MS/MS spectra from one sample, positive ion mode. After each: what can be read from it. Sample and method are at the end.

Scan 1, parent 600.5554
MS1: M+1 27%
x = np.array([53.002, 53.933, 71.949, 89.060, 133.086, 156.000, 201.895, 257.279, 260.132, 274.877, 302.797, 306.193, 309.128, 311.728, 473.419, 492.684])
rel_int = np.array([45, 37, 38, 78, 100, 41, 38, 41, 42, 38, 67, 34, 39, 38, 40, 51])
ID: Ion formula probably C36H74NO5+. Some main peaks are unassigned, so the spectrum may be mixed. RT = 907 s Energy setting: 30.

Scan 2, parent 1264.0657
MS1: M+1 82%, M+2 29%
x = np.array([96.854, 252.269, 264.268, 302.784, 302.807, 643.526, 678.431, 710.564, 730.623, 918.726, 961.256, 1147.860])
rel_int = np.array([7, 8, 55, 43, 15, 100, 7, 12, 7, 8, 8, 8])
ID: Ion formula probably C78H144NaO10+. Another ion of the same compound would help confirm this. Some main peaks are unassigned, so the spectrum may be mixed. RT = 912 s Energy setting: 30.

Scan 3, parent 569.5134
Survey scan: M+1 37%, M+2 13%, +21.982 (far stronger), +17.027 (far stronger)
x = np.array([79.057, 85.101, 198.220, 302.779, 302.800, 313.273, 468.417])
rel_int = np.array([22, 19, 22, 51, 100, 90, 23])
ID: Ion formula probably C35H69O5+. Some main peaks are unassigned, so the spectrum may be mixed. RT = 909 s Energy setting: 30.

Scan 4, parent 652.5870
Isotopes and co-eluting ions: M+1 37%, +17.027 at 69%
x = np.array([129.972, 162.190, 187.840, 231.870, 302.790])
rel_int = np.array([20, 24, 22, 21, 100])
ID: Reads as inorganic or metal-containing ion. RT = 910 s Energy setting: 30.

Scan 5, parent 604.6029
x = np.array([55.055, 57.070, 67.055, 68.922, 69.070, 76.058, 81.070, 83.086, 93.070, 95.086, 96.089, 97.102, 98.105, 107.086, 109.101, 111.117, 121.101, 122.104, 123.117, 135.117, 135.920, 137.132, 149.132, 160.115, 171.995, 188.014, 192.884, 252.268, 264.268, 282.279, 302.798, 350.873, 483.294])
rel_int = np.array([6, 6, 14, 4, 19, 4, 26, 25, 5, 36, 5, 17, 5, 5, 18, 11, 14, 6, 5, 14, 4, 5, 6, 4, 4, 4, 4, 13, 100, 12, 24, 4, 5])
ion = ["C4H7+", "C4H9+", "C5H7+", "", "C5H9+", "", "C6H9+", "C6H11+", "C7H9+", "C7H11+", "", "C7H13+", "", "C8H11+", "C8H13+", "C8H15+", "C9H13+", "", "C9H15+", "C10H15+", "", "C10H17+", "C11H17+", "", "", "", "", "C17H34N+", "", "", "", "", ""]
ID: Ion formula probably C40H78NO2+. The spectrum may be mixed. RT = 909 s Energy setting: 30.

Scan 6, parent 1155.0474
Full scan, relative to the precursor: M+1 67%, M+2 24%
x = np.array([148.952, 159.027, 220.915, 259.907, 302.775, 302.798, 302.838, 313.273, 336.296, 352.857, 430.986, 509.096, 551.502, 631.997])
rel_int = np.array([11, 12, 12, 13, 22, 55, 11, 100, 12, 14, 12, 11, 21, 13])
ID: Ion formula probably C70H140NO10+. Another ion of the same compound would help confirm this. Some main peaks are unassigned, so the spectrum may be mixed. RT = 909 s Energy setting: 30.

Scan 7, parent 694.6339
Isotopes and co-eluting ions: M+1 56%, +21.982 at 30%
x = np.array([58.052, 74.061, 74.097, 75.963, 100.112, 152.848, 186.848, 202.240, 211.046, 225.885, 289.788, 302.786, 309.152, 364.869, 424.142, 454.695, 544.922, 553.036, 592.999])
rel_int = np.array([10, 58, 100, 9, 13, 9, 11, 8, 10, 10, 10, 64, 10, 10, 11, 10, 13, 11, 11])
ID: No annotation. RT = 912 s Energy setting: 30.

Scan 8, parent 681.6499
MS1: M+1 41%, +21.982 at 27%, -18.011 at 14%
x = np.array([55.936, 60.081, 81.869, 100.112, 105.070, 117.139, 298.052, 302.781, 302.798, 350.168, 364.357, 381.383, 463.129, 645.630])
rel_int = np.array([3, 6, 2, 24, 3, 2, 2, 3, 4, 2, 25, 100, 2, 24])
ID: The ion is C42H85N2O4+. RT = 911 s Energy setting: 30.

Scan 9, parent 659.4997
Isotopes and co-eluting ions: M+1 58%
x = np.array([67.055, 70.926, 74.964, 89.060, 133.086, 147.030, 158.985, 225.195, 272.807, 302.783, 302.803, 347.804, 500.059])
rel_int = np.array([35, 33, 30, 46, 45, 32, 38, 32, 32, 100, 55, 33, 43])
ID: Ion formula probably C39H72KO5+. Another ion of the same compound would help confirm this. Some main peaks are unassigned, so the spectrum may be mixed. RT = 911 s Energy setting: 30.

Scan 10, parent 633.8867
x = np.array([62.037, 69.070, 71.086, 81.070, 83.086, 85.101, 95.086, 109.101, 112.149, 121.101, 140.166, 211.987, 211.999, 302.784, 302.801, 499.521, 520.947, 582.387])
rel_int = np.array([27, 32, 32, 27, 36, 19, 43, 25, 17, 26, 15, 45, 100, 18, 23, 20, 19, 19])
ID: Not annotated. The spectrum may be mixed. RT = 912 s Energy setting: 30.

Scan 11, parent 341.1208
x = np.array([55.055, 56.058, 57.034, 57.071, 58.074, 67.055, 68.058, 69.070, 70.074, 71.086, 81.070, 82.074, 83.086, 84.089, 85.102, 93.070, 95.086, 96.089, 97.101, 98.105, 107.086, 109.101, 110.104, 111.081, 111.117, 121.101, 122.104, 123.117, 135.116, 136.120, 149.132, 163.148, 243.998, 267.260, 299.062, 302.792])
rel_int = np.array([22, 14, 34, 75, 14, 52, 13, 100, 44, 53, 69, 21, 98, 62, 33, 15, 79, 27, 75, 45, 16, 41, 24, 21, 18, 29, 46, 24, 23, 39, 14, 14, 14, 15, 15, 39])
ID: Unassigned. The spectrum may be mixed. RT = 911 s Energy setting: 30.

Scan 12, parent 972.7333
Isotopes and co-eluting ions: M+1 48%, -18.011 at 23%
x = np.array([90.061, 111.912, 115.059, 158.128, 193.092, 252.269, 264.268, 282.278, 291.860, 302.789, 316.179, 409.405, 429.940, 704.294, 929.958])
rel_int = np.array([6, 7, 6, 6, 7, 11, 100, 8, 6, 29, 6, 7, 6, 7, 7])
ion = ["", "", "", "", "", "C17H34N+", "C18H34N+", "", "", "", "", "C27H53O2+", "", "", ""]
ID: Probably Hex2Cer 42:2;O2, C54H101NO13, as [M+H]+. RT = 909 s Energy setting: 30.

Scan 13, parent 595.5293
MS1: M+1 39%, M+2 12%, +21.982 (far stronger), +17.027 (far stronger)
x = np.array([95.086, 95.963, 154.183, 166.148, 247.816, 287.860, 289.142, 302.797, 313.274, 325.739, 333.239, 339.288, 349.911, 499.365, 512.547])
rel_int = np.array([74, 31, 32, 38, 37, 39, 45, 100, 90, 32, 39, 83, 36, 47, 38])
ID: Ion formula probably C37H71O5+. Another ion of the same compound would help confirm this. Some main peaks are unassigned, so the spectrum may be mixed. RT = 907 s Energy setting: 30.

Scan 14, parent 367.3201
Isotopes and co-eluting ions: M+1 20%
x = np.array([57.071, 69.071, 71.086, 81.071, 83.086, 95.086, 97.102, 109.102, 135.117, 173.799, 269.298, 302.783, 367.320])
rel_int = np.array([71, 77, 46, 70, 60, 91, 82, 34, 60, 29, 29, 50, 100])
ion = ["C4H9+", "C5H9+", "C5H11+", "C6H9+", "C6H11+", "C7H11+", "C7H13+", "C8H13+", "C10H15+", "", "", "", "C23H43O3+ precursor"]
ID: Ion formula probably C23H43O3+. RT = 912 s Energy setting: 30.

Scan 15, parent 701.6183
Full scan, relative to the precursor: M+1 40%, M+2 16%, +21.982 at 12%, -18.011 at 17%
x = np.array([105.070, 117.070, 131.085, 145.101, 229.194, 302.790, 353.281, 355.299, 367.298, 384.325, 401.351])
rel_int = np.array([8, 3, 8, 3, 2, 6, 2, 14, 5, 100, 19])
ion = ["C8H9+", "", "C10H11+", "", "", "", "", "", "", "", ""]
ID: Ion formula probably C44H81N2O4+. Class: Fatty Acyls. RT = 910 s Energy setting: 30.
Possible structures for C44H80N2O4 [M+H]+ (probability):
- CCCCCCC(O)CCCCCCCCCCC(=O)NCc1cccc(CNC(=O)CCCCCCCCCCC(O)CCCCCC)c1: 50%
- something else: 50%

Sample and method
Mass spectrometer: Thermo Q Exactive HF-X Orbitrap
Preparation in this study: Cells treated 24 h, MTBE/methanol lipid extraction with SPLASH LIPIDOMIX internal standard; reversed phase C30 LC, Q Exactive HF-X, polarity switching, MS 200-1400 m/z.
Method: data-dependent MS2, positive mode
Run type: pooled QC
Sample: chromatography: Reversed phase; Thermo Accucore C30 (150 x 2.1mm,2.6um); material: Hep3B Cells
Dataset: Hep3B PNPLA3 wild type and PNPLA3(I148M) lipidomics
